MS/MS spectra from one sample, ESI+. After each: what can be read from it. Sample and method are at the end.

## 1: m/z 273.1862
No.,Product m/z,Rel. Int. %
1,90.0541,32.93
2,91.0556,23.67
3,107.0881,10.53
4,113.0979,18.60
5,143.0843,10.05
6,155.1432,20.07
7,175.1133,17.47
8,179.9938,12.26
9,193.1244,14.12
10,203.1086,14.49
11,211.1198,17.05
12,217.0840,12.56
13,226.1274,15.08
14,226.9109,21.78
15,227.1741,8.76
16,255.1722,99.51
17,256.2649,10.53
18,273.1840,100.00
Ion formula probably C18H25O2+. Elutes at 16.1 min.
Peaks: 91.0556 = C7H7+; 113.0979 = C7H13O+; 143.0843 = C11H11+; 155.1432 = C10H19O+; 175.1133 = C12H15O+; 193.1244 = C12H17O2+; 203.1086 = C13H15O2+; 255.1722 = C18H23O+; 273.1840 = precursor

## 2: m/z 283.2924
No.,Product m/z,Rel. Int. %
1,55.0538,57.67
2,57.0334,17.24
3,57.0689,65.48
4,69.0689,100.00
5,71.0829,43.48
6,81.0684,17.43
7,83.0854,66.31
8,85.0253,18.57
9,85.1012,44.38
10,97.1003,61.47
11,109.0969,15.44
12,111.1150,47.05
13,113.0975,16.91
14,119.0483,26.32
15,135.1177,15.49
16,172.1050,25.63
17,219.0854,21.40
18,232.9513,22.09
No confident match or formula. Elutes at 15.8 min.

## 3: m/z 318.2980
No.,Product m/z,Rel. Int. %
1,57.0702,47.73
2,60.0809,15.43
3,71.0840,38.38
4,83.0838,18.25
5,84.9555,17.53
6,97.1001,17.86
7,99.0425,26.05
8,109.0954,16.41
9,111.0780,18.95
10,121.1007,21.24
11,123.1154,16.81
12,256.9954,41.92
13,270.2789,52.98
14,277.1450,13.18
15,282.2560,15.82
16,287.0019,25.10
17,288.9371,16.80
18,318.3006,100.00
Unassigned. Elutes at 16.3 min.

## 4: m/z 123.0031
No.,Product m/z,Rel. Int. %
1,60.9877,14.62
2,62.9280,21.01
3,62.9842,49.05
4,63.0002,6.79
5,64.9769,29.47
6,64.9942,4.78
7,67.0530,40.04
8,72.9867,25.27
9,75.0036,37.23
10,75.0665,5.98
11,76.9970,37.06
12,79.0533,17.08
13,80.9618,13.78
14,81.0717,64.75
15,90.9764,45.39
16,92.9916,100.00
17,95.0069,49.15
Neutral losses: CO to 95.0069, CH2O to 92.9916, CH4O to 90.9764, CH2O2 to 76.9970. Elutes at 15.9 min.

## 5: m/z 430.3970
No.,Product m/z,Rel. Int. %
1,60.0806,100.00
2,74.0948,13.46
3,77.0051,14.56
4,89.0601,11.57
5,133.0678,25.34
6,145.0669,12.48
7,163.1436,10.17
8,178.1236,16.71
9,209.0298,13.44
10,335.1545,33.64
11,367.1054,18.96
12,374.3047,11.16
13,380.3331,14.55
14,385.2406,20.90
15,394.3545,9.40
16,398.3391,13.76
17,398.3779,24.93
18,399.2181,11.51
No annotation. Elutes at 16.0 min.

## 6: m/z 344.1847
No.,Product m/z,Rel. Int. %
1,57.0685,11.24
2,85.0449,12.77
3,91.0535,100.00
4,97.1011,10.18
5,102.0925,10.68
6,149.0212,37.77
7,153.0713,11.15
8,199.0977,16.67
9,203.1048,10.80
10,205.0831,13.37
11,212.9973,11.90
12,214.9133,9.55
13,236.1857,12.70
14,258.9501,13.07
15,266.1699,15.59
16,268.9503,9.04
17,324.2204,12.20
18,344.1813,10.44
Not annotated. Elutes at 15.7 min.

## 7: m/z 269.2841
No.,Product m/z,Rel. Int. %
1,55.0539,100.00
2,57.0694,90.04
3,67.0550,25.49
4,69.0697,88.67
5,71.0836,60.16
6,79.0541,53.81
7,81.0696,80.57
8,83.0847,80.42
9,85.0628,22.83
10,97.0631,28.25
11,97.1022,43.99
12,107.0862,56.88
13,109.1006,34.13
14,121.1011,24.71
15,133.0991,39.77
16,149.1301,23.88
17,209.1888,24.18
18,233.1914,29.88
Ion formula probably C18H37O+. Elutes at 15.9 min.
Peaks: 55.0539 = C4H7+; 57.0694 = C4H9+; 67.0550 = C5H7+; 69.0697 = C5H9+; 71.0836 = C5H11+; 81.0696 = C6H9+; 83.0847 = C6H11+; 97.1022 = C7H13+; 109.1006 = C8H13+

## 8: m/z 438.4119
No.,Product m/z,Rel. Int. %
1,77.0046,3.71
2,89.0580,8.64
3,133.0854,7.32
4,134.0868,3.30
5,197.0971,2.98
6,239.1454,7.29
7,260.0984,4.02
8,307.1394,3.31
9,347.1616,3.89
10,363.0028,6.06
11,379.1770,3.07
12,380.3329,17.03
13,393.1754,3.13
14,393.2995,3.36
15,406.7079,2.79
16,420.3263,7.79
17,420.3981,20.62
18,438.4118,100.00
Neutral losses: H2O to 420.3981. Elutes at 16.3 min.

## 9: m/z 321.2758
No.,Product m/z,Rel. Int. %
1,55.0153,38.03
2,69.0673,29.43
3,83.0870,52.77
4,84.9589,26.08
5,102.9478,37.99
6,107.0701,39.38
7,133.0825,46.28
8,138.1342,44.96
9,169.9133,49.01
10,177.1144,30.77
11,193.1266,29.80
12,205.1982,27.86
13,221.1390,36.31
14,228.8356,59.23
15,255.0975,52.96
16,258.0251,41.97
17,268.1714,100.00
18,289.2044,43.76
No annotation. Elutes at 16.0 min.

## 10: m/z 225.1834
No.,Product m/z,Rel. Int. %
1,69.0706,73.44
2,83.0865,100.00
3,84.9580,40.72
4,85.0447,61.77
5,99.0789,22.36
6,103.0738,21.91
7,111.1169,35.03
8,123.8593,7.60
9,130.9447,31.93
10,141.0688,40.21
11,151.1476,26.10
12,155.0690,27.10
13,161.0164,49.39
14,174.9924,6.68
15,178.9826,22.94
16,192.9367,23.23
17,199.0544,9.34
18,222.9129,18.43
No annotation. Elutes at 16.3 min.

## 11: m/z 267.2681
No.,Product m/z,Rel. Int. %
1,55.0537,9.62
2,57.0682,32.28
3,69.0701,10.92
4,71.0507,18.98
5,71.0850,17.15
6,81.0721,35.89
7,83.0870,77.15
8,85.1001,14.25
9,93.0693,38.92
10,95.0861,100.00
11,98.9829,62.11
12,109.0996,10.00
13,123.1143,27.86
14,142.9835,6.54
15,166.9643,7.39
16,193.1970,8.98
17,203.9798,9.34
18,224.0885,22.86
Ion C18H35O+, likely [M+H]+ of C18H34O; structure open. Class: Fatty Acyls. Elutes at 15.9 min.
Peaks: 55.0537 = C4H7+; 57.0682 = C4H9+; 69.0701 = C5H9+; 71.0507 = C4H7O+; 71.0850 = C5H11+; 83.0870 = C6H11+; 85.1001 = C6H13+; 93.0693 = C7H9+; 95.0861 = C7H11+; 109.0996 = C8H13+; 193.1970 = C14H25+

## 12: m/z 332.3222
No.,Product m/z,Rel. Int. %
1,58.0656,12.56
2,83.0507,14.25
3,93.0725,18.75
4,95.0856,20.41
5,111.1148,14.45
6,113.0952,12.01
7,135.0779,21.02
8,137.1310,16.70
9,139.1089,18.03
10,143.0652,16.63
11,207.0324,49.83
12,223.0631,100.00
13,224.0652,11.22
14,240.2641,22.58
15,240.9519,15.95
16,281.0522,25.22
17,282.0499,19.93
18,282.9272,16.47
No annotation. Elutes at 15.5 min.

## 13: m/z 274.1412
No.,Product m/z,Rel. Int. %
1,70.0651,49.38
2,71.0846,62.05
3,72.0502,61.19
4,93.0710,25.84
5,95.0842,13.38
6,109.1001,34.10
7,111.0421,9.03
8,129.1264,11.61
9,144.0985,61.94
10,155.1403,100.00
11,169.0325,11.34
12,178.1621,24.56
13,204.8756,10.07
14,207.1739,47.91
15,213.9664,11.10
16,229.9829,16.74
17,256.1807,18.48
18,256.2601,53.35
No confident match or formula. Elutes at 16.1 min.

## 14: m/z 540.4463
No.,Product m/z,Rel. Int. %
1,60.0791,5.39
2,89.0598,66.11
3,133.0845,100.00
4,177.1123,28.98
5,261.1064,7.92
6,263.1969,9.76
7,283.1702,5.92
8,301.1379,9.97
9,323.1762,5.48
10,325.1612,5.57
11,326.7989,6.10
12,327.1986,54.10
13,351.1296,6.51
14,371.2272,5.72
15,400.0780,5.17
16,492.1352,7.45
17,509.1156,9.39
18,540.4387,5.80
Unknown. Elutes at 15.8 min.

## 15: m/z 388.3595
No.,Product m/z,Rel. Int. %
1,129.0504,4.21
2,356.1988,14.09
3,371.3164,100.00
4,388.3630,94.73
Ranked ion formulas (unconfirmed): C26H46NO+ 0.30. Elutes at 16.3 min.

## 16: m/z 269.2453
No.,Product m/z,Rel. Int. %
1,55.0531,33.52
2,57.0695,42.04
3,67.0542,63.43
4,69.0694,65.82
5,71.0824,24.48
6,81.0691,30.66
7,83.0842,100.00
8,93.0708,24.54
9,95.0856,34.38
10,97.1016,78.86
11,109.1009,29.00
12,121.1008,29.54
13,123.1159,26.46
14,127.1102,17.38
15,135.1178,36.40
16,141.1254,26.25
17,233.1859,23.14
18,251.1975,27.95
Ion formula C17H33O2+; adduct and structure open. A better scan would help confirm this. Elutes at 15.7 min.
Peaks: 55.0531 = C4H7+; 57.0695 = C4H9+; 67.0542 = C5H7+; 69.0694 = C5H9+; 81.0691 = C6H9+; 83.0842 = C6H11+; 93.0708 = C7H9+; 95.0856 = C7H11+; 97.1016 = C7H13+; 109.1009 = C8H13+; 121.1008 = C9H13+; 123.1159 = C9H15+; 127.1102 = C8H15O+; 135.1178 = C10H15+

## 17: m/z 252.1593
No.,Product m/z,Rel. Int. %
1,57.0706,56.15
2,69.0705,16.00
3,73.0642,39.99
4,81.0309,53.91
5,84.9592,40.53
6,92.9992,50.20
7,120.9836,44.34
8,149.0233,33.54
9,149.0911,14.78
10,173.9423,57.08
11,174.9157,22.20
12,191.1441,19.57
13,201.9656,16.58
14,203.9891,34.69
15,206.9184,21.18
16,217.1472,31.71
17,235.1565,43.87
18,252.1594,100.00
Not annotated. Elutes at 16.1 min.

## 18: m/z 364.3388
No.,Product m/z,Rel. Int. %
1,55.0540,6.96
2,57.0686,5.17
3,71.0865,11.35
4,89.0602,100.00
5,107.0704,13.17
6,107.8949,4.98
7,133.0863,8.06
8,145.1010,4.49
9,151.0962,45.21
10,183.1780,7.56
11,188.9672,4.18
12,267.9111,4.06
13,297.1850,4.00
Not annotated. Elutes at 16.0 min.

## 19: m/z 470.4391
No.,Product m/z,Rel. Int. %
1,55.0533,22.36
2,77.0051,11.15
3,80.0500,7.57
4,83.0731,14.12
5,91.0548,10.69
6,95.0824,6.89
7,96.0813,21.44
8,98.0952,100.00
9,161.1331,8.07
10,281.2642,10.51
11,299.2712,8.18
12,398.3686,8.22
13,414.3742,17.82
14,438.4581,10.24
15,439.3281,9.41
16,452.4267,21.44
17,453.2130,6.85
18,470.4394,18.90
Neutral losses: H2O to 452.4267, C4H8 to 414.3742. Ranked ion formulas (unconfirmed): C32H56NO+ 0.86; C29H60NOS+ 0.13. The first would be C32H55NO as [M+H]+. Assuming C32H56NO+: main product ions: 452.4267 C32H54N+, 414.3742 C28H48NO+, 299.2712 C22H35+, 161.1331 C12H17+, 98.0952 C6H12N+, 96.0813 C6H10N+, 91.0548 C7H7+, 80.0500 C5H6N+, 55.0533 C4H7+. Elutes at 16.2 min.

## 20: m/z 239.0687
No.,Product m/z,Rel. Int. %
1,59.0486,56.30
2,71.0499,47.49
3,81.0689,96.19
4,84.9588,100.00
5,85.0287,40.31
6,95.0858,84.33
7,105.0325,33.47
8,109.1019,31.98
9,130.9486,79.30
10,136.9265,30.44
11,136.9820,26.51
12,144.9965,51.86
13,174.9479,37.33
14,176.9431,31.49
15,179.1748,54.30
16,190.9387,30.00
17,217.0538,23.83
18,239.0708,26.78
Unknown. Elutes at 15.7 min.

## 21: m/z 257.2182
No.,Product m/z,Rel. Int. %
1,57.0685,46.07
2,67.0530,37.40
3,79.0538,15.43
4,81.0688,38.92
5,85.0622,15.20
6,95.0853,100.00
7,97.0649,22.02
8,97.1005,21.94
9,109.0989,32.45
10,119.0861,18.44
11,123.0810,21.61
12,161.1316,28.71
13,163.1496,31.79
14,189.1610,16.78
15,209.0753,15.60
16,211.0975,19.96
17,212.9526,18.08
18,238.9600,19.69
No annotation. Elutes at 15.6 min.

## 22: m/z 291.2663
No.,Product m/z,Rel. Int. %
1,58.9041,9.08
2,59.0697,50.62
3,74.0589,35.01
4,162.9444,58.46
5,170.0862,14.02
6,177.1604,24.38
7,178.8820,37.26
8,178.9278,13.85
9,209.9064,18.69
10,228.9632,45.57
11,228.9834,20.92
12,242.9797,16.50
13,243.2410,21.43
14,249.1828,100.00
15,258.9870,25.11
Ion formula probably C18H36NaO+. Another ion of the same compound would help confirm this. Elutes at 15.8 min.

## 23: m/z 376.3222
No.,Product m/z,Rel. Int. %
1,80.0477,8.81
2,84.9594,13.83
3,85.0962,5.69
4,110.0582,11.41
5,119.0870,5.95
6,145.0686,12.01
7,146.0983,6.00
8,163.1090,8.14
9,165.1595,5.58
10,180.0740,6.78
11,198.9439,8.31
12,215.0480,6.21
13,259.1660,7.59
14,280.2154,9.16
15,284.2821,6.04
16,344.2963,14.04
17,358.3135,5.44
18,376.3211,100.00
Ion formula probably C24H42NO2+. Elutes at 16.0 min.

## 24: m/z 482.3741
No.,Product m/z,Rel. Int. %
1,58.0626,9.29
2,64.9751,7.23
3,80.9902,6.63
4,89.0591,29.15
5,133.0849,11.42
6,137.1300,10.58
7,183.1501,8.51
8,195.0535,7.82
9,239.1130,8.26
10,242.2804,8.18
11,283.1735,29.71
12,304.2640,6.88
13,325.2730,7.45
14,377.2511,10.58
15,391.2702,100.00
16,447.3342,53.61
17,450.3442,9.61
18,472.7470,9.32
Ion formula probably C24H52NO8+. This spectrum alone may not be enough to confirm it. Elutes at 16.0 min.
Peaks: 89.0591 = C4H9O2+; 133.0849 = C6H13O3+; 239.1130 = C9H19O7+; 283.1735 = C12H27O7+; 447.3342 = C24H47O7+; 450.3442 = C23H48NO7+
Structure candidates for C24H48O8 [M+NH4]+, most likely first: 3,6,9,12,15,18-Hexaoxatriacontanoic acid, CCCCCCCCCCCCOCCOCCOCCOCCOCCOCC(=O)O (7%); CCCCCCCCCCCCOC(=O)COCCOCCOCCOCCOCCO (in silico) (3%); other (90%)

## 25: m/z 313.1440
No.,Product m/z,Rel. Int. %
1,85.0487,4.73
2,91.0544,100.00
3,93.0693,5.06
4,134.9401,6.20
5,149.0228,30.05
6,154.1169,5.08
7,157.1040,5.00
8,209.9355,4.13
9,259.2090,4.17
Likely Benzyl butyl phthalate, CCCCOC(=O)c1ccccc1C(=O)OCc1ccccc1 or a close isomer (C19H20O4, [M+H]+). Class: Benzene and substituted derivatives. Elutes at 16.1 min.
Peaks: 91.0544 = C7H7+; 93.0693 = C7H9+; 149.0228 = C8H5O3+
Structure candidates for C19H20O4 [M+H]+, most likely first: Benzyl butyl phthalate, CCCCOC(=O)c1ccccc1C(=O)OCc1ccccc1 (87%); other (13%)

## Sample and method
Mass spectrometer: 6545 Q-TOF LC/MS
Run type: blank
Study: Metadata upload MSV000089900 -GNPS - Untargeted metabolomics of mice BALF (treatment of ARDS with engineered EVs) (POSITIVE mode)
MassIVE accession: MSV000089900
